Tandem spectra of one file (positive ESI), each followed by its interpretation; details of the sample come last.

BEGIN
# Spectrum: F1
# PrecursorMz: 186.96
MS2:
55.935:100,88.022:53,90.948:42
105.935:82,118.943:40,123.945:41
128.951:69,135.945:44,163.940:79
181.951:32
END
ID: Reads as inorganic or metal-containing ion. (p = 0.80). It comes off at 3.8 min.

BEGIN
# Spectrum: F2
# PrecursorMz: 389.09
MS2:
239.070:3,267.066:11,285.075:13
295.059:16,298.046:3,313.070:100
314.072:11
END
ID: Reads as metal adduct ion. (p = 0.77). It comes off at 3.8 min.

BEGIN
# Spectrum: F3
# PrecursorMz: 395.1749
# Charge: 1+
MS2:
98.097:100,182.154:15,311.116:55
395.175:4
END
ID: By mass alone: 98.097 C6H12N+. Formula: undetermined. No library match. It comes off at 3.8 min.

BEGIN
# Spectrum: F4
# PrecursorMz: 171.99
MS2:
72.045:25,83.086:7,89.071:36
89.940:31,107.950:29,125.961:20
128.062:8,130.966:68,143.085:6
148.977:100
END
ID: Reads as inorganic or metal-containing ion. (p = 0.80). It comes off at 3.8 min.

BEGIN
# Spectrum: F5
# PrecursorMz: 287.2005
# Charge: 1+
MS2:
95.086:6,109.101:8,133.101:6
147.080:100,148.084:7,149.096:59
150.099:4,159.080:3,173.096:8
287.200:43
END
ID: By mass alone: 133.101 C10H13+, 109.101 C8H13+, 95.086 C7H11+. Formula: undetermined. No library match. It comes off at 3.8 min.

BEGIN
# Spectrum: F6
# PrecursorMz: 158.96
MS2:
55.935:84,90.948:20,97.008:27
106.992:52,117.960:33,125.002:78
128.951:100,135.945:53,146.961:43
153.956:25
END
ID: Reads as inorganic or metal-containing ion. (p = 0.80). It comes off at 3.8 min.

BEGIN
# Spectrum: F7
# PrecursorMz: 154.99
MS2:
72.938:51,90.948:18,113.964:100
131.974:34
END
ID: Reads as inorganic or metal-containing ion. (p = 0.80). It comes off at 3.8 min.

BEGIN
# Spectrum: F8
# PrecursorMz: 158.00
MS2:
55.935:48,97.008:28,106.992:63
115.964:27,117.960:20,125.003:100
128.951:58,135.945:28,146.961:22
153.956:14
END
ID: Reads as inorganic or metal-containing ion. (p = 0.80). It comes off at 3.9 min.

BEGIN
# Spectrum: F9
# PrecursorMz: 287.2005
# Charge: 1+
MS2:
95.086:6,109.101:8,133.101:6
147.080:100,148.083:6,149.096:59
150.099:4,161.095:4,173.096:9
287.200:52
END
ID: By mass alone: 133.101 C10H13+, 109.101 C8H13+, 95.086 C7H11+. Formula: undetermined. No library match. It comes off at 3.9 min.

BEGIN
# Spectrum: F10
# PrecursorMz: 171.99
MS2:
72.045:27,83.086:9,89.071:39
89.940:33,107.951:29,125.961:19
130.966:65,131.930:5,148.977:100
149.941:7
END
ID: Reads as inorganic or metal-containing ion. (p = 0.80). It comes off at 3.9 min.

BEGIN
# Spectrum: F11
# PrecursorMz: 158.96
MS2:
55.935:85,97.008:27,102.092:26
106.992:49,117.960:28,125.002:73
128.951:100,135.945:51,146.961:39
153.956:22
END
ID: Reads as inorganic or metal-containing ion. (p = 0.80). It comes off at 3.9 min.

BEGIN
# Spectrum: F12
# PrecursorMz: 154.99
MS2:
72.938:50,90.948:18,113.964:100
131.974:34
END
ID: Reads as inorganic or metal-containing ion. (p = 0.80). It comes off at 3.9 min.

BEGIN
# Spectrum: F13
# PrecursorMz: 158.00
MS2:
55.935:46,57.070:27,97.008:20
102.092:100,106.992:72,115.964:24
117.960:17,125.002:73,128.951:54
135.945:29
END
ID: Reads as inorganic or metal-containing ion. A better scan would help confirm this. (p = 0.78). It comes off at 3.9 min.

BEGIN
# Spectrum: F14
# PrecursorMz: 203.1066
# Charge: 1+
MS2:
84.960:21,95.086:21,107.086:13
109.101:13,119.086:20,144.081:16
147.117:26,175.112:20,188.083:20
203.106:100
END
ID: By mass alone: 147.117 C11H15+, 144.081 C10H10N+, 119.086 C9H11+, 109.101 C8H13+, 107.086 C8H11+, 95.086 C7H11+. Formula: undetermined. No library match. It comes off at 3.9 min.

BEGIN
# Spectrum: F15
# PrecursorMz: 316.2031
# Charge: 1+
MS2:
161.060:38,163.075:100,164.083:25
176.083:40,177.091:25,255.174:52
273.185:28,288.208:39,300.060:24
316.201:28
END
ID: Probably not a sample metabolite as such: calcium adduct ion, CaC14H32N2O3+. (p = 0.51). It comes off at 3.9 min.

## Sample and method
Organism: Euphorbiaceae
Instrument: Q-Exactive Plus
Preparation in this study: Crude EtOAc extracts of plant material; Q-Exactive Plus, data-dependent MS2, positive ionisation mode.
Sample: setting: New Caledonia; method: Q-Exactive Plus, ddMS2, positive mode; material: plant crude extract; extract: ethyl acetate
Title: New Caledonian Euphorbiaceae part1
Accession: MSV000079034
